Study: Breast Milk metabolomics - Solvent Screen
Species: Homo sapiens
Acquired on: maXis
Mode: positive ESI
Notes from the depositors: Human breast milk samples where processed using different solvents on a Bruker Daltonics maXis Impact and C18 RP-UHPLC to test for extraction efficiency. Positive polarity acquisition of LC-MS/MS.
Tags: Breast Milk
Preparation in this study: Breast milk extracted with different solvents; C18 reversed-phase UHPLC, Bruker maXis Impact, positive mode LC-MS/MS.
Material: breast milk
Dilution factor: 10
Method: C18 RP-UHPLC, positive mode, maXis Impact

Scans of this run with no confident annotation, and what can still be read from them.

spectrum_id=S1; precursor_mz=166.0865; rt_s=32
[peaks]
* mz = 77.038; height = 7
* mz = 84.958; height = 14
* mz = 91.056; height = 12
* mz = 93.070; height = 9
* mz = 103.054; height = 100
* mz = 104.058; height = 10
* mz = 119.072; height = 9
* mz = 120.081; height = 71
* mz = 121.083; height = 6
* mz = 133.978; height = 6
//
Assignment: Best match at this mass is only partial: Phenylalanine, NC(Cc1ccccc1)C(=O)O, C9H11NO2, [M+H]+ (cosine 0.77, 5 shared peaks). Tentative formulas, best first: C9H12NO2+ (score 0.81, explains 47%). If right, neutral C9H11NO2, [M+H]+. Assuming C9H12NO2+: fragments: 120.081 C8H10N+, 103.054 C8H7+, 93.070 C7H9+, 77.038 C6H5+. Neutral losses: CH2O2 to 120.081.

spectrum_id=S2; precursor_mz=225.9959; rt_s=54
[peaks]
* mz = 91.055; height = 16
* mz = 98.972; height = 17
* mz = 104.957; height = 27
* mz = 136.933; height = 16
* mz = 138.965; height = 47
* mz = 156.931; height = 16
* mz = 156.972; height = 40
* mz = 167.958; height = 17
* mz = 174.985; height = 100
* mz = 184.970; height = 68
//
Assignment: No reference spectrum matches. Formula: undetermined.

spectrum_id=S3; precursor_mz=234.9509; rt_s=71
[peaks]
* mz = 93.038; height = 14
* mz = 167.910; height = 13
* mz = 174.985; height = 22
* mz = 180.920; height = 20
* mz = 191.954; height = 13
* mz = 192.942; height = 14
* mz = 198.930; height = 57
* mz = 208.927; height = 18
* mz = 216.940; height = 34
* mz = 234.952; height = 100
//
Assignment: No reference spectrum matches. Formula: undetermined. Neutral losses: H2O to 216.940, 2 H2O to 198.930, 3 H2O to 180.920.

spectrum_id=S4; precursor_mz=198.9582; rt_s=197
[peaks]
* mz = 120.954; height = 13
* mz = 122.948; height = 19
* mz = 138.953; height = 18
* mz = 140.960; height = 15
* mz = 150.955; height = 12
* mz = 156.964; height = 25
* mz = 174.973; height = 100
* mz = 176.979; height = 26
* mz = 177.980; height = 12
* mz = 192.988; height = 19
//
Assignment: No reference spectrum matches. Formula: undetermined. Neutral losses: CH4S to 150.955.

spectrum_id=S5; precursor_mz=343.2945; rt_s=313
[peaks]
* mz = 91.055; height = 5; assignment = C7H7+
* mz = 95.087; height = 6
* mz = 109.104; height = 4
* mz = 183.174; height = 11; assignment = C12H23O+
* mz = 184.175; height = 4
* mz = 237.118; height = 4
* mz = 240.232; height = 100; assignment = C15H30NO+
* mz = 241.235; height = 17
* mz = 253.116; height = 4
* mz = 330.871; height = 4
//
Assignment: Ion formula C19H39N2O3+; adduct and structure open. A better scan would help confirm this. (p = 0.96)

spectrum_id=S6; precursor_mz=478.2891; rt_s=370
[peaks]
* mz = 93.069; height = 8; assignment = C7H9+
* mz = 95.088; height = 10
* mz = 98.982; height = 9
* mz = 121.105; height = 10
* mz = 137.131; height = 12; assignment = C10H17+
* mz = 263.236; height = 8; assignment = C18H31O+
* mz = 324.262; height = 9
* mz = 337.272; height = 100; assignment = C21H37O3+
* mz = 338.280; height = 40; assignment = C17H41NO3P+
* mz = 339.271; height = 9
//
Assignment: Tentatively the lipid LPE 18:2 (C23H44NO7P, [M+H]+). (p = 0.57)

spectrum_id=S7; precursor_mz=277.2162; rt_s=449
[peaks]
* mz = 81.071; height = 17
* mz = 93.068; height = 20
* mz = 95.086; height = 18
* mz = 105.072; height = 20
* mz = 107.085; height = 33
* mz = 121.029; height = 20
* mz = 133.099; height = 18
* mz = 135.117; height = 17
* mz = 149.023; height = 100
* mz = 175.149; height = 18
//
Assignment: Tentative composition C18H29O2+. Much of the strong signal is not assigned to this ion.

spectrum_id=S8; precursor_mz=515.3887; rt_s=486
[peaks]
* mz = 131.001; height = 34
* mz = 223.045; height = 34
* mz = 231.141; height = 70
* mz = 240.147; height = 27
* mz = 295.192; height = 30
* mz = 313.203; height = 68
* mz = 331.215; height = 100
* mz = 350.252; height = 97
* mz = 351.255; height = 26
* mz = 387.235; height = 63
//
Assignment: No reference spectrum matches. Formula: undetermined.

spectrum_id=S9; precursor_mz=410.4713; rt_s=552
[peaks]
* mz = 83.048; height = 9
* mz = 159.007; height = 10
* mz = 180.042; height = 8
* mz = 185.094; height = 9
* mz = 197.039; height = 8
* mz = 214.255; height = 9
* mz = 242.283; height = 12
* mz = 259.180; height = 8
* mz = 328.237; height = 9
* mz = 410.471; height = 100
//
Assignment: Tentative composition C28H60N+.

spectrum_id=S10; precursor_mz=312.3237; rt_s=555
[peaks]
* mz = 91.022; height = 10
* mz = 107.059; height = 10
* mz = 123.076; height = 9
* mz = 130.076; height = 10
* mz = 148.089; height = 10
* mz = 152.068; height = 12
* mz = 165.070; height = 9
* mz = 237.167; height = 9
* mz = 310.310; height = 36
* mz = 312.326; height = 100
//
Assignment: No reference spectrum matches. Formula: undetermined.

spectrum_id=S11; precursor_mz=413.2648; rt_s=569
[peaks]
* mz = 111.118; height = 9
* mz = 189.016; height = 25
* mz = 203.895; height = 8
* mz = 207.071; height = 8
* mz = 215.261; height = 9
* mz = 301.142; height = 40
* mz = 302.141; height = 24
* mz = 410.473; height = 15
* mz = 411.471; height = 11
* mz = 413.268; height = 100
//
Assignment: Tentative composition C24H38NaO4+.

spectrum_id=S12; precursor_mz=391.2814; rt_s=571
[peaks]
* mz = 148.991; height = 6
* mz = 149.023; height = 100; assignment = C8H5O3+
* mz = 150.053; height = 6
* mz = 162.905; height = 6
* mz = 225.083; height = 7
* mz = 248.207; height = 6
* mz = 278.916; height = 8
* mz = 343.260; height = 7; assignment = C23H35O2+
* mz = 389.244; height = 12
* mz = 389.376; height = 7
//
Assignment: Ion formula C24H39O4+; adduct and structure open. A better scan would help confirm this. (p = 0.92)

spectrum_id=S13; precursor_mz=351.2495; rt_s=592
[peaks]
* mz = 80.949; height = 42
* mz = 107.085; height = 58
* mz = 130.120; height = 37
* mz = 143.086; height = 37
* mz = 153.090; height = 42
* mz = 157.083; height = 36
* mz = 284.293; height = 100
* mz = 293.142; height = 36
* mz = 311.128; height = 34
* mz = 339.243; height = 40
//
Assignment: Tentative composition C21H35O4+. The call may need more than this one scan. Much of the strong signal is not assigned to this ion.

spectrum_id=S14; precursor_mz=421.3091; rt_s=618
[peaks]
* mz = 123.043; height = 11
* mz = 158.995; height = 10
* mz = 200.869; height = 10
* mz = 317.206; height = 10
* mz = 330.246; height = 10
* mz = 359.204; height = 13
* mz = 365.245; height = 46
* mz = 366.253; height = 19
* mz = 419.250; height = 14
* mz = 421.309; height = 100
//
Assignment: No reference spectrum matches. Formula: undetermined. Neutral losses: C4H8 to 365.245, C3H9NO2 to 330.246.

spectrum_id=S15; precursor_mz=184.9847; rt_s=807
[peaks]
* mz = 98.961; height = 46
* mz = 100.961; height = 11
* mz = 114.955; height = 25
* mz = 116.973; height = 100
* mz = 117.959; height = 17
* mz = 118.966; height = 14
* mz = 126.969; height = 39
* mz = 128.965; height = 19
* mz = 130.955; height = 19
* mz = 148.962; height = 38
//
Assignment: Likely inorganic or metal-containing ion. (p = 0.80)
